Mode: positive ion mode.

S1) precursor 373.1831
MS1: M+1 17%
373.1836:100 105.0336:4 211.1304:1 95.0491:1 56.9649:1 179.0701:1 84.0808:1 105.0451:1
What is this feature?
Neutral losses: C6H10O5 to 211.1304. Fragments with one fitting formula: 105.0451 C6H5N2+, 95.0491 C6H7O+, 84.0808 C5H10N+. Often a marker: 84.0808 (lysine or pipecolate immonium); isomers are possible. Candidate ion formulas, none certain: C14H25N6O6+ 0.10. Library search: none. RT 287 s. CE 60.

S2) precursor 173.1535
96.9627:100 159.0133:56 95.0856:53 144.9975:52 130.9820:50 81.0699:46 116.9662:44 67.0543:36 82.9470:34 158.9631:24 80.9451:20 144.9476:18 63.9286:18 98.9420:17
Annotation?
Likely formula C10H20O2 ([M+H]+, ion C10H21O2+). Much of the strong signal is not assigned to this ion. The spectrum may be mixed. RT 287 s. CE 60.

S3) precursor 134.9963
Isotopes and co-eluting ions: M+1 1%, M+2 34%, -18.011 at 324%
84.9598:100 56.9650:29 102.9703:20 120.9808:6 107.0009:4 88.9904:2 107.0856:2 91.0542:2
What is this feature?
Likely calcium adduct ion: CaC2H7O4+. Estimated probability 0.78. RT 287 s. CE 60.

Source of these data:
MS platform: Thermo Q Exactive Orbitrap
Sample metadata: method: positive mode, data-dependent top5 MS2; run type: pooled QC; material: Plant; chromatography: Reversed phase; ACQUITY UPLC BEH C18 (100 x 2.1mm,1.7um)
Dataset: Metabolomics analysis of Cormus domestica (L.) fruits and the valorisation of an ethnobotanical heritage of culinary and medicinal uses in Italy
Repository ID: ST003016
